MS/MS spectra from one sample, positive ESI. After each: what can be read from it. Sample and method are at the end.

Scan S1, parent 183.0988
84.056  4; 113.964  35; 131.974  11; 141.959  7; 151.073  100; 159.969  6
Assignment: Tentative composition C6H11N6O+. This ion alone may not settle the call. Estimated probability 0.78. Observed at 1.2 min.
Peak formulas, by exact mass: 84.056 C3H6N3+ (loss of C3H5N3O)

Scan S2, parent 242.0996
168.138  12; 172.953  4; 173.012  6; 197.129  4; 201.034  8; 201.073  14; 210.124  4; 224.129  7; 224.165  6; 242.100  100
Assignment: Tentative composition C9H17NNaO5+. This ion alone may not settle the call. Observed at 1.2 min.

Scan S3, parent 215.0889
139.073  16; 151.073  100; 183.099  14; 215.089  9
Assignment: Neutral losses: CH2O2 + H2O to 151.073. Formula: undetermined. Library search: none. Observed at 1.2 min.

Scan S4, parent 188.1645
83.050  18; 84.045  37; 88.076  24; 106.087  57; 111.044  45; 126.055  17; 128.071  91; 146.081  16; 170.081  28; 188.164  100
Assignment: Ion C10H22NO2+, likely [M+H]+ of C10H21NO2; structure open. Observed at 1.3 min.

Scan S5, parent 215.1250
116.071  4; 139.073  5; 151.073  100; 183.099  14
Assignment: Tentative composition C7H15N6O2+. This ion alone may not settle the call. Estimated probability 0.85. Observed at 1.1 min.
Peak formulas, by exact mass: 183.099 C6H11N6O+ (loss of CH4O)

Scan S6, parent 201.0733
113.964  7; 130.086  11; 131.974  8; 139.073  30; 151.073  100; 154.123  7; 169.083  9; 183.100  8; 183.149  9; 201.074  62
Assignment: Tentative composition C7H14NaO5+. This scan alone may not settle the call. Observed at 1.3 min.

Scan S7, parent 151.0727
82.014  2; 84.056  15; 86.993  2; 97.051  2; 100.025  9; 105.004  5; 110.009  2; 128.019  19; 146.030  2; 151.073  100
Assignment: Low-mass fragments fit 97.051 C3H5N4+. Formula: undetermined. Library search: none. Observed at 1.3 min.

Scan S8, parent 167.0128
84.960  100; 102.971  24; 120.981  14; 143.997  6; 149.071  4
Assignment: Reads as inorganic or metal-containing ion. Estimated probability 0.80. Observed at 1.1 min.

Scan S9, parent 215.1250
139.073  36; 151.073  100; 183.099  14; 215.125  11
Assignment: [M+H]+ of C7H14N6O2; a weak lead is 2-N,4-N-bis(methoxymethyl)-1,3,5-triazine-2,4,6-triamine, COCNc1nc(N)nc(NCOC)n1 or something close to it. Estimated probability 0.50. Observed at 1.3 min.
Structure candidates for C7H14N6O2 [M+H]+, most likely first: 30% 2-N,2-N-bis(methoxymethyl)-1,3,5-triazine-2,4,6-triamine, COCN(COC)c1nc(N)nc(N)n1 | 30% 2-N,4-N-bis(methoxymethyl)-1,3,5-triazine-2,4,6-triamine, COCNc1nc(N)nc(NCOC)n1 | 40% not listed
Peak formulas, by exact mass: 183.099 C6H11N6O+ (loss of CH4O) | 215.125 C7H15N6O2+ precursor

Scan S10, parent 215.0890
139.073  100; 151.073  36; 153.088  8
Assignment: Ion C8H16NaO5+, likely [M+Na]+ of C8H16O5; structure open. This scan alone may not settle the call. Estimated probability 0.76. Observed at 1.5 min.
Peak formulas, by exact mass: 139.073 C6H12NaO2+ (loss of C2H4O3) | 151.073 C7H12NaO2+ (loss of CH2O2 + H2O) | 153.088 C7H14NaO2+ (loss of CH2O3)

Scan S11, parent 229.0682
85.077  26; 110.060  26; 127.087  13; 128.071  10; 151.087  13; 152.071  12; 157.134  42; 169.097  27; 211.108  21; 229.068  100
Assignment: Tentative composition C8H14NaO6+. The call may need more than this one scan. Observed at 1.3 min.

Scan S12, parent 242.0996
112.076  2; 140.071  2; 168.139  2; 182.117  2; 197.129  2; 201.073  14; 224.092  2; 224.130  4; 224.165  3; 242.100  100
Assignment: Tentative composition C9H17NNaO5+. This scan alone may not settle the call. Observed at 1.3 min.

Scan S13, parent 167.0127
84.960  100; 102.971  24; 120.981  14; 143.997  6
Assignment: Reads as inorganic or metal-containing ion. Estimated probability 0.80. Observed at 1.2 min.

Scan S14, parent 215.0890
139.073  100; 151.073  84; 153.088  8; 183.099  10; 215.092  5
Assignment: Ion C8H16NaO5+, likely [M+Na]+ of C8H16O5; structure open. This scan alone may not settle the call. Estimated probability 0.76. Observed at 1.4 min.
Peak formulas, by exact mass: 139.073 C6H12NaO2+ (loss of C2H4O3) | 151.073 C7H12NaO2+ (loss of CH2O2 + H2O) | 153.088 C7H14NaO2+ (loss of CH2O3)

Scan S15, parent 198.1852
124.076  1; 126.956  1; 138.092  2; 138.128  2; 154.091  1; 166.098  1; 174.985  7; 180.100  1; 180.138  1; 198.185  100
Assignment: Tentative composition C12H24NO+. The call may need more than this one scan. Observed at 1.3 min.

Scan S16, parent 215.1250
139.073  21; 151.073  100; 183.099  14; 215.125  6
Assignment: Ion C7H15N6O2+, likely [M+H]+ of C7H14N6O2; structure open. This scan alone may not settle the call. Estimated probability 0.93. Observed at 1.2 min.
Structure candidates for C7H14N6O2 [M+H]+, most likely first: 30% 2-N,2-N-bis(methoxymethyl)-1,3,5-triazine-2,4,6-triamine, COCN(COC)c1nc(N)nc(N)n1 | 27% 2-N,4-N-bis(methoxymethyl)-1,3,5-triazine-2,4,6-triamine, COCNc1nc(N)nc(NCOC)n1 | 43% not listed
Peak formulas, by exact mass: 183.099 C6H11N6O+ (loss of CH4O) | 215.125 C7H15N6O2+ precursor

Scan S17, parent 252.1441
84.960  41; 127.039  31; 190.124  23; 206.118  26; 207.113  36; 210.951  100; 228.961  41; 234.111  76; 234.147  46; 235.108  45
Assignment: Tentative composition C10H22NO6+. The call may need more than this one scan. Observed at 1.5 min.

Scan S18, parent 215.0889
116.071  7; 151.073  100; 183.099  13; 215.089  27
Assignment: Tentative composition C8H16NaO5+. The call may need more than this one scan. Estimated probability 0.56. Observed at 1.1 min.
Peak formulas, by exact mass: 151.073 C7H12NaO2+ (loss of CH2O2 + H2O) | 215.089 C8H16NaO5+ precursor

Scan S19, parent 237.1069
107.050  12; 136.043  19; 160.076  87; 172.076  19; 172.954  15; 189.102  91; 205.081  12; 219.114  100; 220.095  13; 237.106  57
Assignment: Composition C7H14N6NaO2+; not identified further. This ion alone may not settle the call. Observed at 1.3 min.

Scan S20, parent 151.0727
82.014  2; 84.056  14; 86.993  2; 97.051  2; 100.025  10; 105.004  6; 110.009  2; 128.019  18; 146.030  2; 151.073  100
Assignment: Low-mass fragments fit 97.051 C3H5N4+. Formula: undetermined. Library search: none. Observed at 1.4 min.

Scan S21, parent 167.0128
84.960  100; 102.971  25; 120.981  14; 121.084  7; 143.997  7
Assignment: Reads as inorganic or metal-containing ion. Estimated probability 0.80. Observed at 1.3 min.

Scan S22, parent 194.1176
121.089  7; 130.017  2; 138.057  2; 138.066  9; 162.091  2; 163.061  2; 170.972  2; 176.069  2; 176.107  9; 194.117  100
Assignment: Ion C11H16NO2+, likely [M+H]+ of C11H15NO2; structure open. Estimated probability 0.76. Observed at 1.5 min.
Peak formulas, by exact mass: 121.089 C8H11N+• | 162.091 C10H12NO+ (loss of CH4O) | 176.107 C11H14NO+ (loss of H2O) | 194.117 C11H16NO2+ precursor

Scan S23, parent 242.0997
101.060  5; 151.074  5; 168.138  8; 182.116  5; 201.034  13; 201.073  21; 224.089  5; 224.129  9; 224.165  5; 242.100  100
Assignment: Tentative composition C9H17NNaO5+. Estimated probability 0.54. Observed at 1.1 min.
Peak formulas, by exact mass: 101.060 C5H9O2+ | 151.074 C7H12NaO2+ (loss of C2H5NO3) | 201.073 C7H14NaO5+ (loss of C2H3N) | 224.089 C9H15NNaO4+ (loss of H2O) | 242.100 C9H17NNaO5+ precursor

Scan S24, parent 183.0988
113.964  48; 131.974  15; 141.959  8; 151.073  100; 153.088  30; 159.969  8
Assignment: Tentative composition C6H11N6O+. This ion alone may not settle the call. Estimated probability 0.80. Observed at 1.5 min.

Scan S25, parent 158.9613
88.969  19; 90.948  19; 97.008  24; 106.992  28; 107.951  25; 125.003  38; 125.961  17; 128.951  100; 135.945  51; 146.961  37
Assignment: Likely iron adduct ion: FeC3H5NO3+. Estimated probability 0.97. Observed at 1.3 min.

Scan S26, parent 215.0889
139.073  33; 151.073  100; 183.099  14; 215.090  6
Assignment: Ion C8H16NaO5+, likely [M+Na]+ of C8H16O5; structure open. This scan alone may not settle the call. Estimated probability 0.76. Observed at 1.3 min.
Peak formulas, by exact mass: 139.073 C6H12NaO2+ (loss of C2H4O3) | 151.073 C7H12NaO2+ (loss of CH2O2 + H2O) | 215.090 C8H16NaO5+ precursor

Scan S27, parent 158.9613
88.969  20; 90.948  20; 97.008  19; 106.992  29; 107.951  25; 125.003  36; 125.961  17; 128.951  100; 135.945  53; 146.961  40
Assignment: Likely iron adduct ion: FeC3H5NO3+. Estimated probability 0.97. Observed at 1.4 min.

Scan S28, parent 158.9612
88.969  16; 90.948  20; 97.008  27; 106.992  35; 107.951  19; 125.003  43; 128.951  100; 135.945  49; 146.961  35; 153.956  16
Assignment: Likely iron adduct ion: FeC3H5NO3+. Estimated probability 0.97. Observed at 1.2 min.

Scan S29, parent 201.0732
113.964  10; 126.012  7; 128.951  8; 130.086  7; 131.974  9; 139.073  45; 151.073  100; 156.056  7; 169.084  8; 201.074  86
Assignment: Tentative composition C7H14NaO5+. This scan alone may not settle the call. Observed at 1.4 min.

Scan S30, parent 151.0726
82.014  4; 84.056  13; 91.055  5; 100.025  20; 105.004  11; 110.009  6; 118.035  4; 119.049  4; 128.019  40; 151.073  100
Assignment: Tentative composition C7H12NaO2+. Possibly formed in the source. Observed at 1.5 min.

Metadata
Source given for the study: environmental samples
Instrument: Q Exactive
Preparation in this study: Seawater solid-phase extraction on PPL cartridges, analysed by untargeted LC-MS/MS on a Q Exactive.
Extract: PPL solid-phase extraction
Material: coastal sea water DOM
Title: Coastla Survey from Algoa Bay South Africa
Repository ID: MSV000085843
